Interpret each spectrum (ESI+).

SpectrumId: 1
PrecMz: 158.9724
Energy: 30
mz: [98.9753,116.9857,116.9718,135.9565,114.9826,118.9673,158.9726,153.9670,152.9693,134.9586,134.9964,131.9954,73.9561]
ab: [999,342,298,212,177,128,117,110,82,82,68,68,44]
Reads as inorganic or metal-containing ion. Confidence 0.80. The spectrum may be mixed. tR 1.6 min.

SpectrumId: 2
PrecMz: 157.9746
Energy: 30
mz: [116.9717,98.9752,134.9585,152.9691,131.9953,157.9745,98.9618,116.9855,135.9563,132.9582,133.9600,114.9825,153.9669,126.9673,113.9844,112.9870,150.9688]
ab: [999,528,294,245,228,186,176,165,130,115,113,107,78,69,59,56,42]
Reads as inorganic or metal-containing ion. Confidence 0.80. tR 1.6 min.

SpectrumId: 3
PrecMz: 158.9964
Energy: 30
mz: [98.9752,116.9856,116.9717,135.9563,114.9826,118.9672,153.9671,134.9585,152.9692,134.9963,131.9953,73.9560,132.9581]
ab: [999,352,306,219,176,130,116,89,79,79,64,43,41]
Reads as inorganic or metal-containing ion. Confidence 0.80. The spectrum may be mixed. tR 1.7 min.

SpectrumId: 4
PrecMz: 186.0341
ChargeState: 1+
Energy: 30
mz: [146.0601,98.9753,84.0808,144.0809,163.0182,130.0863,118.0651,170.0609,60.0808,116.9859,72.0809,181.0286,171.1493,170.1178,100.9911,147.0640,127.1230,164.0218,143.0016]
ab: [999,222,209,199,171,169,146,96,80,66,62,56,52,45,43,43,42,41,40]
Probably not a sample metabolite as such: calcium adduct ion, CaC8H8N3+. Confidence 0.54. tR 1.7 min.

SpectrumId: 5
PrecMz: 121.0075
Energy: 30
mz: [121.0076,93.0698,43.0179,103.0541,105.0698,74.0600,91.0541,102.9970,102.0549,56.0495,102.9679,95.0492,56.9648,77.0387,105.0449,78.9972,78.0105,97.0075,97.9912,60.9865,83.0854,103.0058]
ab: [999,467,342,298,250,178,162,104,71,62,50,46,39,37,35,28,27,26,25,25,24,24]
Fragments with one fitting formula: 43.0179 C2H3O+. No formula scored well. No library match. The spectrum may be mixed. tR 1.8 min.

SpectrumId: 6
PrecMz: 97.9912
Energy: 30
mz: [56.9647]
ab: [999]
Reads as inorganic or metal-containing ion. Confidence 0.80. tR 1.9 min.

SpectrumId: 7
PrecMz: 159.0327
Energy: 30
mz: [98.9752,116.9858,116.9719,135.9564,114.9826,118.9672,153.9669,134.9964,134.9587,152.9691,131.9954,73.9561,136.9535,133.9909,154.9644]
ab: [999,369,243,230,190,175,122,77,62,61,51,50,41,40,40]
Reads as inorganic or metal-containing ion. Confidence 0.80. The spectrum may be mixed. tR 1.9 min.

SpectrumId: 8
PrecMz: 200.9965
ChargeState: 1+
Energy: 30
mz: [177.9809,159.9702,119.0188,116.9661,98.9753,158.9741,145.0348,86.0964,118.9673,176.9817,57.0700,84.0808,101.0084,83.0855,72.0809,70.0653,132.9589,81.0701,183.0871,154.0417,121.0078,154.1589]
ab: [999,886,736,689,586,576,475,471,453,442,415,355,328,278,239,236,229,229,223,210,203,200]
No formula scored well. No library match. tR 1.9 min.

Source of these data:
Species: Medicago sativa (alfalfa silage)
MS platform: Thermo Orbitrap Exploris 120
This injection: treatment: no inoculation (water spray control); method: positive mode; material: alfalfa silage; chromatography: Reversed phase; Phenomenex Kinetex HILIC (50 x 2.1 mm, 2.6 μm); factor: No inoculation; sample source: CK Silage
Dataset: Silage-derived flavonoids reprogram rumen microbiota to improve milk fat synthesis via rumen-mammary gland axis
